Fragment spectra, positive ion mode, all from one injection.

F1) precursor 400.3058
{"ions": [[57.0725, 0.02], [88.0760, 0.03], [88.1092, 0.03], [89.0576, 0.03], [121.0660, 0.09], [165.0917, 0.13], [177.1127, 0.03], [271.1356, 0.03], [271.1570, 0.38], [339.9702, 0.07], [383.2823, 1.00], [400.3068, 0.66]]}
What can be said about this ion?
Not annotated. tR 0.1 min.

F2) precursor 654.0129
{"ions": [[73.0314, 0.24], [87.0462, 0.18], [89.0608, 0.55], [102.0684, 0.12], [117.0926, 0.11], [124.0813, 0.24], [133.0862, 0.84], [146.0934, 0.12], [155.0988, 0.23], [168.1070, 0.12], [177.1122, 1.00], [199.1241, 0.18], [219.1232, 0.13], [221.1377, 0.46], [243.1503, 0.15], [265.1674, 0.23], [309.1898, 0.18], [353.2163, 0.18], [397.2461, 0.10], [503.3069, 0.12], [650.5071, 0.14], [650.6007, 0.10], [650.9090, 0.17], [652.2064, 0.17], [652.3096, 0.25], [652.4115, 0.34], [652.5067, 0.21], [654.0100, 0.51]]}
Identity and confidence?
By mass alone: 89.0608 C4H9O2+. tR 0.3 min.

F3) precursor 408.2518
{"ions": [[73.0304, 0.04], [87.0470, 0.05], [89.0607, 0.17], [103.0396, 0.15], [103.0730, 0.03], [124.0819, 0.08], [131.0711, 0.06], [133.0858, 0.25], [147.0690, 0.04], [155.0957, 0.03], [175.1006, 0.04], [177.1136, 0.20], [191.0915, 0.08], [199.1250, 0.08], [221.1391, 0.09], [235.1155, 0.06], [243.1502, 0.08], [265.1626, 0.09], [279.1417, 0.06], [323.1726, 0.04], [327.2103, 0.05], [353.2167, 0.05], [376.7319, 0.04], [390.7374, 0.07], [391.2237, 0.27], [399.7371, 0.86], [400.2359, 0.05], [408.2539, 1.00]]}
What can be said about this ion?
By mass alone: 103.0396 C4H7O3+, 89.0607 C4H9O2+. tR 0.3 min.

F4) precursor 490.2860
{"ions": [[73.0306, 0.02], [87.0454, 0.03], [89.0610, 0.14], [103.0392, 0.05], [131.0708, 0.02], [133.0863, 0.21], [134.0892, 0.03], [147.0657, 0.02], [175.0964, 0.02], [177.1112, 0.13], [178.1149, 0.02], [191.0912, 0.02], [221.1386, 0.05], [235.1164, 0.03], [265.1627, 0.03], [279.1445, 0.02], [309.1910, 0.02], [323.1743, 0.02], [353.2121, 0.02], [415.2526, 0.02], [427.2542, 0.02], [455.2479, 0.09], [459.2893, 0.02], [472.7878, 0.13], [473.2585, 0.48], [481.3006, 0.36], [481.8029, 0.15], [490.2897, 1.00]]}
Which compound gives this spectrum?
Precursor loses NH3 to 473.2585, H2O + NH3 to 455.2479. By mass alone: 133.0863 C6H13O3+, 103.0392 C4H7O3+. tR 0.3 min.

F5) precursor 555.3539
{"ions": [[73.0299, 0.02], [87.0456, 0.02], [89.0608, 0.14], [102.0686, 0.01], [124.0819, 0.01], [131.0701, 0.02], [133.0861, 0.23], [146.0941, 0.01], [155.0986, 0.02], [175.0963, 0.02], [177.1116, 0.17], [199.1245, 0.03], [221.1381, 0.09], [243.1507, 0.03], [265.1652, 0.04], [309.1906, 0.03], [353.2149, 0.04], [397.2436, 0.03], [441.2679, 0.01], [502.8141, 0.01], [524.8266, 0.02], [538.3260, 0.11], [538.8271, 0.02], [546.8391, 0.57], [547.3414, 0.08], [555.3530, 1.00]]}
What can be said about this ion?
Precursor loses NH3 to 538.3260. By mass alone: 89.0608 C4H9O2+. tR 0.3 min.

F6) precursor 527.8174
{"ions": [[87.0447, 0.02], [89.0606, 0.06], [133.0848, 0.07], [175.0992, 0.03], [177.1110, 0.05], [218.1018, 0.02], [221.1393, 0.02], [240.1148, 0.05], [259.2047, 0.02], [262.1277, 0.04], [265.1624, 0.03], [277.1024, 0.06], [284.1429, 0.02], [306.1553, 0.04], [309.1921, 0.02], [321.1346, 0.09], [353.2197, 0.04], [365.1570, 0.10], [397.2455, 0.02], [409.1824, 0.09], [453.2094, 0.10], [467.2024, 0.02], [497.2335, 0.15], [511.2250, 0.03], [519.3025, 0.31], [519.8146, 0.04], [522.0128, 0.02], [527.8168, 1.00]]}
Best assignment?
By mass alone: 89.0606 C4H9O2+, 87.0447 C4H7O2+. tR 0.5 min.

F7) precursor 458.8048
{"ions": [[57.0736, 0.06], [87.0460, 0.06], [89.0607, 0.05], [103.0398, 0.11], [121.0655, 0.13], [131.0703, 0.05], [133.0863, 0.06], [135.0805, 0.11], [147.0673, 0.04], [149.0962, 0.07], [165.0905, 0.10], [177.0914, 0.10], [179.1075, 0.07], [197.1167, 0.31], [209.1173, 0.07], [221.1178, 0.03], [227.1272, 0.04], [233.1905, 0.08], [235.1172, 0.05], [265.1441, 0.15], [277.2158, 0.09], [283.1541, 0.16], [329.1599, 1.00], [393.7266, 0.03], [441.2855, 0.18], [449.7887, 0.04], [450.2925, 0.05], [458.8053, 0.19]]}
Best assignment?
By mass alone: 133.0863 C6H13O3+, 121.0655 C8H9O+. tR 0.7 min.

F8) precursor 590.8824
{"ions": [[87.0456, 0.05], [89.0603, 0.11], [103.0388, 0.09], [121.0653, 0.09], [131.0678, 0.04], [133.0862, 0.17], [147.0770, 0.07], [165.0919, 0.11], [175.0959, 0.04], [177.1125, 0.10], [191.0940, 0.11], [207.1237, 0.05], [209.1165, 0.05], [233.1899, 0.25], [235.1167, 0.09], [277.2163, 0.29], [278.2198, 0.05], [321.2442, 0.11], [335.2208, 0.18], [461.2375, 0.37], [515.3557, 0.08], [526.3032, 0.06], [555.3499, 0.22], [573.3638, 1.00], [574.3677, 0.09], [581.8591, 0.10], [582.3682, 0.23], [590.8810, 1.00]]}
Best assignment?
By mass alone: 165.0919 C10H13O2+, 121.0653 C8H9O+, 103.0388 C4H7O3+, 89.0603 C4H9O2+. tR 0.9 min.

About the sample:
Organism: Rattus norvegicus
Sample: treatment: 10 minutes exercise; material: isolated skeletal muscle mitochondria (gastrocnemius); method: positive mode; strain: high capacity runner (HCR)
Title: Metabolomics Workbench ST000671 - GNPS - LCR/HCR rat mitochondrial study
Tags: Metabolomics Workbench, ST000671, MS analysis
